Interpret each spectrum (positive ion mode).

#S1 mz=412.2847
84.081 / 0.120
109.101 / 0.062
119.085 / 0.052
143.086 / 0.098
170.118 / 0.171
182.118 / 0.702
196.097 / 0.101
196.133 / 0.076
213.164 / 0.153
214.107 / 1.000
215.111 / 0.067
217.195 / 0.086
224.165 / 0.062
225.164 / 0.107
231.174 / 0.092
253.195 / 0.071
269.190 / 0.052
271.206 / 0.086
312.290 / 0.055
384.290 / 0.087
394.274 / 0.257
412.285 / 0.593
Ion formula C26H38NO3+; adduct and structure open. (p = 0.99). Retention 396 s.
Annotated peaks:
84.081 = C5H10N+
109.101 = C8H13+
119.085 = C9H11+
143.086 = C11H11+
170.118 = C9H16NO2+
182.118 = C10H16NO2+
196.097 = C10H14NO3+
196.133 = C11H18NO2+
213.164 = C16H21+
217.195 = C16H25+
224.165 = C13H22NO2+
225.164 = C17H21+
231.174 = C16H23O+
253.195 = C19H25+
269.190 = C19H25O+
271.206 = C19H27O+
384.290 = C25H38NO2+
394.274 = C26H36NO2+
412.285 = C26H38NO3+ (precursor)

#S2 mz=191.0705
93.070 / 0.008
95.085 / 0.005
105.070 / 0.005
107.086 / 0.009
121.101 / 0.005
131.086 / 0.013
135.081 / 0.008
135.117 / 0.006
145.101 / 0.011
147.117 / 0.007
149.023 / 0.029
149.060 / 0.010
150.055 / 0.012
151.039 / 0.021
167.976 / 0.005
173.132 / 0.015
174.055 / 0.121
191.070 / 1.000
Ion formula C11H11O3+; adduct and structure open. Possibly formed in the source. Retention 396 s.

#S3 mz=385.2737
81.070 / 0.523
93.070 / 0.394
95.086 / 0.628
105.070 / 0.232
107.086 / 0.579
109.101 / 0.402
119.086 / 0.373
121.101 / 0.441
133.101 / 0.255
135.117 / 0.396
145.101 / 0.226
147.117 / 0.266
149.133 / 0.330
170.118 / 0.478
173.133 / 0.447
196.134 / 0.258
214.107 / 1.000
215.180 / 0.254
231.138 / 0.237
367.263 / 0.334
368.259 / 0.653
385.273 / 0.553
Losses from the precursor: H2O to 367.263. Low-mass fragments fit 173.133 C13H17+, 170.118 C9H16NO2+, 149.133 C11H17+, 147.117 C11H15+, 145.101 C11H13+, 135.117 C10H15+, 133.101 C10H13+, 121.101 C9H13+, 119.086 C9H11+, 109.101 C8H13+, 107.086 C8H11+, 105.070 C8H9+, 95.086 C7H11+, 93.070 C7H9+, 81.070 C6H9+. No formula scored well. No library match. Retention 397 s.

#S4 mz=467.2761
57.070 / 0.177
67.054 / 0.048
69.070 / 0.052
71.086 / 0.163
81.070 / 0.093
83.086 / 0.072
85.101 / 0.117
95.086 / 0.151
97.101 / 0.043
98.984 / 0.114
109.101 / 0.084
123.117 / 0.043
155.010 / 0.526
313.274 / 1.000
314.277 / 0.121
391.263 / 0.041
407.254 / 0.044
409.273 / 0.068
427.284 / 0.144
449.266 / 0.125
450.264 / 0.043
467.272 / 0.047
Ion formula probably C22H44O8P+. (p = 0.68). Retention 397 s.
Annotated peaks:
57.070 = C4H9+
67.054 = C5H7+
69.070 = C5H9+
71.086 = C5H11+
81.070 = C6H9+
83.086 = C6H11+
85.101 = C6H13+
95.086 = C7H11+
97.101 = C7H13+
98.984 = H4O4P+
109.101 = C8H13+
123.117 = C9H15+
155.010 = C3H8O5P+
313.274 = C19H37O3+
407.254 = C20H40O6P+
409.273 = C20H42O6P+
449.266 = C22H42O7P+
467.272 = C22H44O8P+ (precursor)

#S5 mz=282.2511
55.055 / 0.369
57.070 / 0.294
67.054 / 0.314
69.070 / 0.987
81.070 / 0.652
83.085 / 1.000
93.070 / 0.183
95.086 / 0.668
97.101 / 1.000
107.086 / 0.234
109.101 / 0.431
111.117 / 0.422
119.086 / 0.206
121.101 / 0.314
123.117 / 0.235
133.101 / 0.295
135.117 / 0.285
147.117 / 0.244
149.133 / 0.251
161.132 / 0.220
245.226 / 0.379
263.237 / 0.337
Ion formula probably C18H33O2+. What was isolated is the M+1 isotope of that ion. (p = 0.86). Retention 398 s.

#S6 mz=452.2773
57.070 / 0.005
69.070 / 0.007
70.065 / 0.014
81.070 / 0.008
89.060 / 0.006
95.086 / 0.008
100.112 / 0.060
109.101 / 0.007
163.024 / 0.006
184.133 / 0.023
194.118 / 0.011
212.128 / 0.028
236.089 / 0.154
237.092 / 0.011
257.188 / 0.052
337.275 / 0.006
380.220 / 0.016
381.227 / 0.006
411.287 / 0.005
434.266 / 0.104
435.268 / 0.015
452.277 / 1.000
[M+Na]+ of C26H39NO4; probably Antibiotic PF 1052, CCC(C)C1C(=O)C(=C(O)C2C3C(C)CC(C)CC3C=CC2C2(C)OC2C)C(=O)N1C or a near isomer. (p = 0.78). Retention 399 s.
Structure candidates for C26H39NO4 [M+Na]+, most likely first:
Antibiotic PF 1052, CCC(C)C1C(=O)C(=C(O)C2C3C(C)CC(C)CC3C=CC2C2(C)OC2C)C(=O)N1C, p=31%
CC(C)CC1C(=O)C(=C(O)C2C3C(C)CC(C)CC3C=CC2C2(C)OC2C)C(=O)N1C, p=4%
Myceliothermophin F, CC=C(C)C1C(C)=CC2(C)CC(C)(O)CCC2C1C(=O)C1=CC(O)(CC(C)C)NC1=O, p=3%
not listed, p=62%
Annotated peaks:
69.070 = C5H9+
70.065 = C4H8N+
81.070 = C6H9+
95.086 = C7H11+
100.112 = C6H14N+
109.101 = C8H13+
184.133 = C10H18NO2+
194.118 = C11H16NO2+
212.128 = C11H18NO3+
236.089 = C10H15NNaO4+
257.188 = C16H26NaO+
380.220 = C22H31NNaO3+
434.266 = C26H37NNaO3+
452.277 = C26H39NNaO4+ (precursor)

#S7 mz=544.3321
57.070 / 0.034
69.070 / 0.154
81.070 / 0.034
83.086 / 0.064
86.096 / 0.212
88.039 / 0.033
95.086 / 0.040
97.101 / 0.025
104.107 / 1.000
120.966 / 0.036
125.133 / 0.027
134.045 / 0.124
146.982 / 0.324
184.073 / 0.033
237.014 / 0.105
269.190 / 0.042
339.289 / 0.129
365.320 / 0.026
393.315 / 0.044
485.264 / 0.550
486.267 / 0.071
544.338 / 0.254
Ion formula probably C24H50NO12+. This spectrum alone may not be enough to confirm it. (p = 0.61). Retention 400 s.
Annotated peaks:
69.070 = C5H9+
83.086 = C6H11+
269.190 = C19H25O+
339.289 = C21H39O3+
544.338 = C24H50NO12+ (precursor)

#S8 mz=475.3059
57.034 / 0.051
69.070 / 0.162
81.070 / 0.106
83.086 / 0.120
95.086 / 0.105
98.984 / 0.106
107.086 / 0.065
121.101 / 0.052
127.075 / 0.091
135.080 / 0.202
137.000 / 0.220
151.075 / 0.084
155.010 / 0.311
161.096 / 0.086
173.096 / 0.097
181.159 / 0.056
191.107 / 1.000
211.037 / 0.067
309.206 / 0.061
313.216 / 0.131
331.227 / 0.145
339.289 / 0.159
Ion formula probably C28H43O6+. (p = 0.63). Retention 400 s.
Annotated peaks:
57.034 = C3H5O+
69.070 = C5H9+
81.070 = C6H9+
83.086 = C6H11+
95.086 = C7H11+
107.086 = C8H11+
121.101 = C9H13+
127.075 = C7H11O2+
135.080 = C9H11O+
151.075 = C9H11O2+
161.096 = C11H13O+
173.096 = C12H13O+
181.159 = C12H21O+
191.107 = C12H15O2+
309.206 = C18H29O4+
313.216 = C21H29O2+
331.227 = C21H31O3+
339.289 = C21H39O3+

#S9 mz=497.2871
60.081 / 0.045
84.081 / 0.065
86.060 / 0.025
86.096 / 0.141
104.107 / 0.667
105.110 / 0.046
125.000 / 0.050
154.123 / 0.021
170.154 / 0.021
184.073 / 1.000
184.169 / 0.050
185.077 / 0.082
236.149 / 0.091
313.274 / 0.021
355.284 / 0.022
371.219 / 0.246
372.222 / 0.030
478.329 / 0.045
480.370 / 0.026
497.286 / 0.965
Low-mass fragments fit 104.107 C5H14NO+, 86.096 C5H12N+, 84.081 C5H10N+. No formula scored well. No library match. Retention 401 s.

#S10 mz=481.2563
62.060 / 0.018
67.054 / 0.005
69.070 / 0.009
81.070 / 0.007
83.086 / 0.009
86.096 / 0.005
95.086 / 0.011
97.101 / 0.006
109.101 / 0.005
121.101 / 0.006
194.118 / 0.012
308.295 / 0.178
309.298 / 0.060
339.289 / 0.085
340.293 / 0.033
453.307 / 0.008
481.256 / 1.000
Ion formula C27H38NaO6+; adduct and structure open. Another ion of the same compound would help confirm this. Retention 401 s.

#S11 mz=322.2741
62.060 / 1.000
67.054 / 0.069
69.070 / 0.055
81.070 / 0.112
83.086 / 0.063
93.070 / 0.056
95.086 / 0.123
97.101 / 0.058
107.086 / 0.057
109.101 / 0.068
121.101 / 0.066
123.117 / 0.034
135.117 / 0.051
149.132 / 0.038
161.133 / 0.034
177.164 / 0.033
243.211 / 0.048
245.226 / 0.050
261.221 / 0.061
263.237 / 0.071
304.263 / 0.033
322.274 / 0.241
A weak lead: NAE 18:3, C20H35NO2, [M+H]+. (p = 0.97). Retention 402 s.
Annotated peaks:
62.060 = C2H8NO+
67.054 = C5H7+
69.070 = C5H9+
81.070 = C6H9+
83.086 = C6H11+
93.070 = C7H9+
95.086 = C7H11+
97.101 = C7H13+
107.086 = C8H11+
109.101 = C8H13+
121.101 = C9H13+
135.117 = C10H15+
243.211 = C18H27+
245.226 = C18H29+
261.221 = C18H29O+
263.237 = C18H31O+
322.274 = C20H36NO2+ (precursor)

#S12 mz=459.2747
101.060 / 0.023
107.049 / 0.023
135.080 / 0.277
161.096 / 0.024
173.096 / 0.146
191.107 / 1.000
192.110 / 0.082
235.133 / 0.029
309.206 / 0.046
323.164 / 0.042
Likely CCCCOCCOCC(O)COc1ccc(C(C)(C)c2ccc(OCC3CO3)cc2)cc1 (C27H38O6, [M+H]+). (p = 0.71). Retention 402 s.
Structure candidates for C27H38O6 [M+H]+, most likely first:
CCCCOCCOCC(O)COc1ccc(C(C)(C)c2ccc(OCC3CO3)cc2)cc1, p=71%
not listed, p=29%
Annotated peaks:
135.080 = C9H11O+
173.096 = C12H13O+
191.107 = C12H15O2+ from *C(C)(C)c1ccc(OCC2CO2)cc1
309.206 = C18H29O4+ from *C(C)(C)c1ccc(OCC(O)COCCOCCCC)cc1

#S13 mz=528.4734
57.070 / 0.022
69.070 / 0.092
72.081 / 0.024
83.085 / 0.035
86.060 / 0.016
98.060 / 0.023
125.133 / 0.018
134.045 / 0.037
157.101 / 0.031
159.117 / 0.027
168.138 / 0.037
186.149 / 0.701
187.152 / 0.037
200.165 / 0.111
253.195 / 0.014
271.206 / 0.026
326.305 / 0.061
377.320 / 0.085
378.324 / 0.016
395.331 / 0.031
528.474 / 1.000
Ion formula probably C30H62N3O4+. (p = 0.56). Retention 403 s.
Annotated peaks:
69.070 = C5H9+
83.085 = C6H11+
134.045 = C4H8NO4+
157.101 = C12H13+
168.138 = C10H18NO+
186.149 = C10H20NO2+
200.165 = C11H22NO2+
326.305 = C20H40NO2+
528.474 = C30H62N3O4+ (precursor)

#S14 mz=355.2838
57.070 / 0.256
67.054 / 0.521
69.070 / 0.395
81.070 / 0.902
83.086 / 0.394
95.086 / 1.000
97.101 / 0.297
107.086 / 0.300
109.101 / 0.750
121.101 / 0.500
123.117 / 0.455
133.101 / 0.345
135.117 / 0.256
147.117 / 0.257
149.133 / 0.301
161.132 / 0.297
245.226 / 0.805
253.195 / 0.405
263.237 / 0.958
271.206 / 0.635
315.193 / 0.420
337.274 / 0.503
Ion C21H39O4+, likely [M+H]+ of C21H38O4; structure open. (p = 0.96). Retention 403 s.
Annotated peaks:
57.070 = C4H9+
67.054 = C5H7+
69.070 = C5H9+
81.070 = C6H9+
83.086 = C6H11+
95.086 = C7H11+
97.101 = C7H13+
107.086 = C8H11+
109.101 = C8H13+
121.101 = C9H13+
123.117 = C9H15+
133.101 = C10H13+
135.117 = C10H15+
147.117 = C11H15+
149.133 = C11H17+
161.132 = C12H17+
245.226 = C18H29+
253.195 = C19H25+
263.237 = C18H31O+
271.206 = C19H27O+
337.274 = C21H37O3+

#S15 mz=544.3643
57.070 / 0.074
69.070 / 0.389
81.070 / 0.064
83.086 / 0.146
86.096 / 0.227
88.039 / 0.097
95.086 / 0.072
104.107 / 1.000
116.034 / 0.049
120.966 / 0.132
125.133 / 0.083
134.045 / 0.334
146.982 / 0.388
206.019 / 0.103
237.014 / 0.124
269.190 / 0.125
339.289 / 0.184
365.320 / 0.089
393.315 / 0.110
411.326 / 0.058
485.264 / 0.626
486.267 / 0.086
Low-mass fragments fit 125.133 C9H17+, 104.107 C5H14NO+, 95.086 C7H11+, 88.039 C3H6NO2+, 86.096 C5H12N+, 83.086 C6H11+, 81.070 C6H9+, 69.070 C5H9+, 57.070 C4H9+. No formula scored well. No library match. Retention 403 s.

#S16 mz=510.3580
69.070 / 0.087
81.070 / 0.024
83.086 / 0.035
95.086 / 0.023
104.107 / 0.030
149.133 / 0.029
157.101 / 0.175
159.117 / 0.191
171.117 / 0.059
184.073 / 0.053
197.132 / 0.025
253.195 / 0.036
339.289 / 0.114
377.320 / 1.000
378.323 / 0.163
Ion formula probably C32H48NO4+. (p = 0.88). Retention 403 s.
Annotated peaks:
69.070 = C5H9+
157.101 = C12H13+
159.117 = C12H15+
171.117 = C13H15+
339.289 = C21H39O3+
377.320 = C28H41+

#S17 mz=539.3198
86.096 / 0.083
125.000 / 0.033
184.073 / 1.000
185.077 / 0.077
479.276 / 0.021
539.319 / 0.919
Ion formula probably C25H49NO9P+. What was isolated is the M+1 isotope of that ion. (p = 0.52). Retention 404 s.

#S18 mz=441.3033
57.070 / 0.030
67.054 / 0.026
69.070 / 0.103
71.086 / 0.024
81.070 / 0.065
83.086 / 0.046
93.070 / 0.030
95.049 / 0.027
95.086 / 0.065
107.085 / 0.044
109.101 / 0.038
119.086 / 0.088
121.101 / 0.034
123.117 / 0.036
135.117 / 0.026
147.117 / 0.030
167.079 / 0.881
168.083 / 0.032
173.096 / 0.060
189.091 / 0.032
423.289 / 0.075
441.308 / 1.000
Low-mass fragments fit 119.086 C9H11+, 95.086 C7H11+, 83.086 C6H11+, 81.070 C6H9+, 69.070 C5H9+. No formula scored well. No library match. Retention 408 s.

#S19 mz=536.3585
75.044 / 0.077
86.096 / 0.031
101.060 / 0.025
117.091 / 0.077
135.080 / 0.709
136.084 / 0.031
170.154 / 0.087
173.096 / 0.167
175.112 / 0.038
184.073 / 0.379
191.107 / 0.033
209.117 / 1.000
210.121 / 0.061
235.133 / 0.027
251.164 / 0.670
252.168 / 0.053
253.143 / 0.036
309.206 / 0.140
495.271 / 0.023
Tentative formulas, best first: C30H50NO7+ (88% of fragment height). Assuming C30H50NO7+: fragment formulas: 309.206 C18H29O4+, 251.164 C15H23O3+, 209.117 C12H17O3+, 173.096 C12H13O+, 170.154 C10H20NO+, 135.080 C9H11O+, 117.091 C6H13O2+, 75.044 C3H7O2+. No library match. Retention 408 s.

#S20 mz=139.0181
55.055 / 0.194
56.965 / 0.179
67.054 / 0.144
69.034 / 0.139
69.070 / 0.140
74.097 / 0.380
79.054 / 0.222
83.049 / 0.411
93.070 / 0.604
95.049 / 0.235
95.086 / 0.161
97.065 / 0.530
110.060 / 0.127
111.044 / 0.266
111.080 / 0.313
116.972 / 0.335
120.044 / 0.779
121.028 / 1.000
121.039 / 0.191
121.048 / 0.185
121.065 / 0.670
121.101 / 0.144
Reads as calcium adduct ion (CaC4H7N2O+). A better scan would help confirm this. (p = 0.77). Retention 409 s.

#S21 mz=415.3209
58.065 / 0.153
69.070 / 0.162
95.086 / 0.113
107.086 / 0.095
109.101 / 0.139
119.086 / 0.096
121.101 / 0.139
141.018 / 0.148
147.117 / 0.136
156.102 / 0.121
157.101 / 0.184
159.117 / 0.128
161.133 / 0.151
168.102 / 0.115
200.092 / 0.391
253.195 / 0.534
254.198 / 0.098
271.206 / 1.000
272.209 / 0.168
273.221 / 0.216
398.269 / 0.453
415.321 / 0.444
Tentatively diosgenin, CC1CCC2(OC1)OC1CC3C4CC=C5CC(O)CCC5(C)C4CCC3(C)C1C2C (C27H42O3, [M+H]+). (p = 0.53). Retention 411 s.
Structure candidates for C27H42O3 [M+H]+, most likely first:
diosgenin, CC1CCC2(OC1)OC1CC3C4CC=C5CC(O)CCC5(C)C4CCC3(C)C1C2C, p=53%
CC1CCC2(OC1)OC1CC3C4CC(O)C5CC=CCC5(C)C4CCC3(C)C1C2C, p=5%
Pseudodiosgenin, CC1=C(CCC(C)CO)OC2CC3C4CC=C5CC(O)CCC5(C)C4CCC3(C)C12, p=4%
not listed, p=38%
Annotated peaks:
69.070 = C5H9+
95.086 = C7H11+
107.086 = C8H11+
109.101 = C8H13+
119.086 = C9H11+
121.101 = C9H13+
147.117 = C11H15+
157.101 = C12H13+
159.117 = C12H15+
161.133 = C12H17+
253.195 = C19H25+
271.206 = C19H27O+
273.221 = C19H29O+
415.321 = C27H43O3+ (precursor)

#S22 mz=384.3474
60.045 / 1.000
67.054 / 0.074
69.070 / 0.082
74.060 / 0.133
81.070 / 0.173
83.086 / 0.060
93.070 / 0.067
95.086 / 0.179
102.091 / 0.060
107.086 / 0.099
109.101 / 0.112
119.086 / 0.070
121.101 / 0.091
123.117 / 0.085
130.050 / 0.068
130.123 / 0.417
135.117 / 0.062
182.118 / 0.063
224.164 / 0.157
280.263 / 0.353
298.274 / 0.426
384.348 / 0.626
A weak lead: Cer 23:1;O2, C23H45NO3, [M+H]+. (p = 0.53). Retention 414 s.
Annotated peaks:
60.045 = C2H6NO+
67.054 = C5H7+
69.070 = C5H9+
74.060 = C3H8NO+
81.070 = C6H9+
83.086 = C6H11+
93.070 = C7H9+
95.086 = C7H11+
102.091 = C5H12NO+
107.086 = C8H11+
109.101 = C8H13+
119.086 = C9H11+
121.101 = C9H13+
123.117 = C9H15+
130.050 = C5H8NO3+
130.123 = C7H16NO+
135.117 = C10H15+
182.118 = C10H16NO2+
280.263 = C18H34NO+
298.274 = C18H36NO2+
384.348 = C23H46NO3+ (precursor)

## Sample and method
Species: Alternaria
Acquired on: Q Exactive
Extract: ethyl acetate
Time: 3 weeks
Material: fungal culture extract
Method: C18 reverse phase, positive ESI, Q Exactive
Title: Chemical and Genetic Fungal Diversity
